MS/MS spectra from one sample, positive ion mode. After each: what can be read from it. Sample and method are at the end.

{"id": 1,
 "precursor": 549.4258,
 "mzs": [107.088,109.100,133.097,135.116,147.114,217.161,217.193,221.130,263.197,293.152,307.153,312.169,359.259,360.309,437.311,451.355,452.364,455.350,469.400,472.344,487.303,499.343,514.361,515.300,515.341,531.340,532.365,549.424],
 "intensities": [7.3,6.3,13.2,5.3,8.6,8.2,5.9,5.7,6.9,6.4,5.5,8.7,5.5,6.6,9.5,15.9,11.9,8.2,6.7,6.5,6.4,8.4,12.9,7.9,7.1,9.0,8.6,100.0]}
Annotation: Tentative composition C32H57N2O5+. Another ion of the same compound would help confirm this. Eluted at 4.3 min.
Fragment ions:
  109.100 = C8H13+
  133.097 = C5H13N2O2+
  217.193 = C16H25+
  307.153 = C17H23O5+
  359.259 = C23H35O3+
  360.309 = C20H42NO4+
  472.344 = C29H46NO4+ loss of C3H11NO
  549.424 = precursor

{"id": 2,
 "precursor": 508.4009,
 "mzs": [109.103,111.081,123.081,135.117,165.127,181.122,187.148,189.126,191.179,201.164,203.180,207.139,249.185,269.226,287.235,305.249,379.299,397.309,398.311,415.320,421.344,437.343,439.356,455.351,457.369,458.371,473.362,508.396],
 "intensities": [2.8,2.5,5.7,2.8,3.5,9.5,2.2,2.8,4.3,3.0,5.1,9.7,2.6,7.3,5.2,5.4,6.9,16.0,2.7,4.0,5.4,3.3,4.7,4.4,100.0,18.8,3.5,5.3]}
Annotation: Likely formula C30H50O5 ([M+NH4]+, ion C30H54NO5+). Eluted at 4.4 min.

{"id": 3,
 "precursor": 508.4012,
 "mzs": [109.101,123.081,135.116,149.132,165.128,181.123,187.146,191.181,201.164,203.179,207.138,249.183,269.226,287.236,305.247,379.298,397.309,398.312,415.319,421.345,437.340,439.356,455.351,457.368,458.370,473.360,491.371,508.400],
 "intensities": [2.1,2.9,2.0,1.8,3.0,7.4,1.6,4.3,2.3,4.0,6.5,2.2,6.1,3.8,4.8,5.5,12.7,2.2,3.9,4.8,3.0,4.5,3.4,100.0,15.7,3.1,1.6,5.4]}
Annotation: Likely formula C30H50O5 ([M+NH4]+, ion C30H54NO5+). Eluted at 4.4 min.

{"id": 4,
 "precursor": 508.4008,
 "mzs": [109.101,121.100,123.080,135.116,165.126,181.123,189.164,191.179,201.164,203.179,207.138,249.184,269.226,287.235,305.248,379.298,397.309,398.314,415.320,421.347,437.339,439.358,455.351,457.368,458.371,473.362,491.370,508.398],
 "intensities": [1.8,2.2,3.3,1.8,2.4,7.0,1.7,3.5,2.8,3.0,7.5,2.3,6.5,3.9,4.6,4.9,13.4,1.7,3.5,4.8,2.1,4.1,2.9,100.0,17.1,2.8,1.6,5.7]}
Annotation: Likely formula C30H50O5 ([M+NH4]+, ion C30H54NO5+). Eluted at 4.4 min.

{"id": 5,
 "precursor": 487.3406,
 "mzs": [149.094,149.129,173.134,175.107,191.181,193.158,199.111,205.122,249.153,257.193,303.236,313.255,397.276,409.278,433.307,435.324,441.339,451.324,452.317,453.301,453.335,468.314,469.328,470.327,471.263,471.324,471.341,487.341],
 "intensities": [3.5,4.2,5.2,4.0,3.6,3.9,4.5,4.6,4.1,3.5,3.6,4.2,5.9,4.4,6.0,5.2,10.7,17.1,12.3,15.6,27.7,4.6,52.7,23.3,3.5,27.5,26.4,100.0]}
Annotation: Ion formula C30H47O5+; adduct and structure open. This scan alone may not settle the call. Eluted at 4.4 min.

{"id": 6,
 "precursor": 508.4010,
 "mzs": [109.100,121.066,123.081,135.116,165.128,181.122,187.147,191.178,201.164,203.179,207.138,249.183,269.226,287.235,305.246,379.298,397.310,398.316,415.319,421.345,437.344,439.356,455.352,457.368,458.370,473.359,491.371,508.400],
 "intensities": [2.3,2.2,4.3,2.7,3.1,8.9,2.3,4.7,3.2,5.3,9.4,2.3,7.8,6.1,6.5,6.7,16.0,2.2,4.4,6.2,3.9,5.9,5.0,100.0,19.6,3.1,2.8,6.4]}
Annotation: Likely formula C30H50O5 ([M+NH4]+, ion C30H54NO5+). Eluted at 4.4 min.

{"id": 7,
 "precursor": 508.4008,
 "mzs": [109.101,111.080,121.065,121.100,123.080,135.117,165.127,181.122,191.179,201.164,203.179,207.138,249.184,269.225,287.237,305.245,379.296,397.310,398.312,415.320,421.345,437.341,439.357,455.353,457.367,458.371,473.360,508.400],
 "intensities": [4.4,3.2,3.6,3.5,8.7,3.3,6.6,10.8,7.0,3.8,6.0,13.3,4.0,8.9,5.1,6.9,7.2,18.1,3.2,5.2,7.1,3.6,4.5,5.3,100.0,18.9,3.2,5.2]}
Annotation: Likely formula C30H50O5 ([M+NH4]+, ion C30H54NO5+). Eluted at 4.4 min.

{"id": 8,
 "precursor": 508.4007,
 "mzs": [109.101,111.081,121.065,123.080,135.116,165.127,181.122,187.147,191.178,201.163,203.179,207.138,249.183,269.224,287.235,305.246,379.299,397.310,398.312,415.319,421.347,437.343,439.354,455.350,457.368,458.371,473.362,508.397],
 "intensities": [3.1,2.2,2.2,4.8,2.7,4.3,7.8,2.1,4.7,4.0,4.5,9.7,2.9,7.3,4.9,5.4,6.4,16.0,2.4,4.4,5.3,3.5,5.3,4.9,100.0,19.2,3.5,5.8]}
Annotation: Likely formula C30H50O5 ([M+NH4]+, ion C30H54NO5+). Eluted at 4.4 min.

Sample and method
Sample origin: Euphorbia fiherenensis
Instrument: Maxis II q-TOF
Preparation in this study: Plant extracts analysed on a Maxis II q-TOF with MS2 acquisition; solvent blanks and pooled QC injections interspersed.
Study: Various plant parts
